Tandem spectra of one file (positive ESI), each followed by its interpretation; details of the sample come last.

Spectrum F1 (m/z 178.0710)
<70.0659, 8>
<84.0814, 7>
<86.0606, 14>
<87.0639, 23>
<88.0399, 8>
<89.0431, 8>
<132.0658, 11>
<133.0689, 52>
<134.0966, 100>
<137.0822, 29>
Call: Likely formula C6H11NO5 ([M+H]+, ion C6H12NO5+). Much of the strong signal is not assigned to this ion. Observed at 161 s.

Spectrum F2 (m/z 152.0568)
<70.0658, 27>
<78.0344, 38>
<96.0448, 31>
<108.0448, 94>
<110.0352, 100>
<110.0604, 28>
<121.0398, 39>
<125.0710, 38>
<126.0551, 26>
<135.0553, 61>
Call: Tentative composition C5H6N5O+. Much of the strong signal is not assigned to this ion. Observed at 164 s.

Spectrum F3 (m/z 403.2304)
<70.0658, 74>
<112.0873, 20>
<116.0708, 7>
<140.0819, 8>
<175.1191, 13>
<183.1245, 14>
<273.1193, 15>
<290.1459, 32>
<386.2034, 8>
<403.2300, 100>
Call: [M+H]+ of C16H30N6O6; a weak lead is Asp-Arg-Ile, CCC(C)C(NC(=O)C(CCCN=C(N)N)NC(=O)C(N)CC(=O)O)C(=O)O or something close to it. Observed at 164 s.
Peak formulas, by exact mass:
  70.0658: C4H8N+
  112.0873: C5H10N3+
  116.0708: C5H10NO2+
  140.0819: C6H10N3O+
  175.1191: C6H15N4O2+
  183.1245: C8H15N4O+
  273.1193: C10H17N4O5+
  290.1459: C10H20N5O5+
  386.2034: C16H28N5O6+ (loss of NH3)
  403.2300: C16H31N6O6+ precursor

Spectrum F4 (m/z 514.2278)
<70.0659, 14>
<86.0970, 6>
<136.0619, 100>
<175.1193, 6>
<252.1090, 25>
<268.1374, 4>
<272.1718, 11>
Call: Fragments with one fitting formula: 136.0619 C5H6N5+, 86.0970 C5H12N+. Often a marker: 136.0619 (protonated adenine); isomers are possible. No formula scored well. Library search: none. Observed at 166 s.

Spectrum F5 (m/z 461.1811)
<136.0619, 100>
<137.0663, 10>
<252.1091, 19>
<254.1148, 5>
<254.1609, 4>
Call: Fragments with one fitting formula: 136.0619 C5H6N5+. Often a marker: 136.0619 (protonated adenine); isomers are possible. Tentative formulas, best first: C17H29N6O7S+ (87% of fragment height). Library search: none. Observed at 166 s.

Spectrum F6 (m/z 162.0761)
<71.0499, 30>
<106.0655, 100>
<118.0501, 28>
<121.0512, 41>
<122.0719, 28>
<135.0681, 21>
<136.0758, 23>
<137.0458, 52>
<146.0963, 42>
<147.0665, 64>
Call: The ion is C6H12NO4+. This scan alone may not settle the call. Much of the strong signal is not assigned to this ion. Observed at 166 s.

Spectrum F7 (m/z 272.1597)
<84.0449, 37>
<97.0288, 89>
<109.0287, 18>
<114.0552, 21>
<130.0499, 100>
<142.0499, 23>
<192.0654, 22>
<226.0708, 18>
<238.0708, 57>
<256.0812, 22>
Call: [M+H]+ of C12H21N3O4; a weak lead is Gly-Pro-Val, CC(C)C(NC(=O)C1CCCN1C(=O)CN)C(=O)O or something close to it. Likely class: Polypeptides. This scan alone may not settle the call. Observed at 168 s.
Peak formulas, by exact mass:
  84.0449: C4H6NO+
  97.0288: C5H5O2+
  109.0287: C6H5O2+
  114.0552: C5H8NO2+
  130.0499: C5H8NO3+
  142.0499: C6H8NO3+
Chance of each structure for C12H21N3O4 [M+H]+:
  0.61 Gly-Pro-Val, CC(C)C(NC(=O)C1CCCN1C(=O)CN)C(=O)O
  0.39 not listed

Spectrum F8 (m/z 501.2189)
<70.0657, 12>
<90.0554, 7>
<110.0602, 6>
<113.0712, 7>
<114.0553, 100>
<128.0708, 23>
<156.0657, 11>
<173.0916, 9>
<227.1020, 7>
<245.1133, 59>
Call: Fragments with one fitting formula: 156.0657 C7H10NO3+, 128.0708 C6H10NO2+, 114.0553 C5H8NO2+, 113.0712 C5H9N2O+, 110.0602 C6H8NO+, 90.0554 C3H8NO2+, 70.0657 C4H8N+. Tentative formulas, best first: C21H33N4O10+ (88% of fragment height). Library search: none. Observed at 169 s.

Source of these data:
Organism: Streptomyces clavuligerus
MS platform: Q Exactive
Sample metadata: genotype: nocE overexpression; extract: methanol
Data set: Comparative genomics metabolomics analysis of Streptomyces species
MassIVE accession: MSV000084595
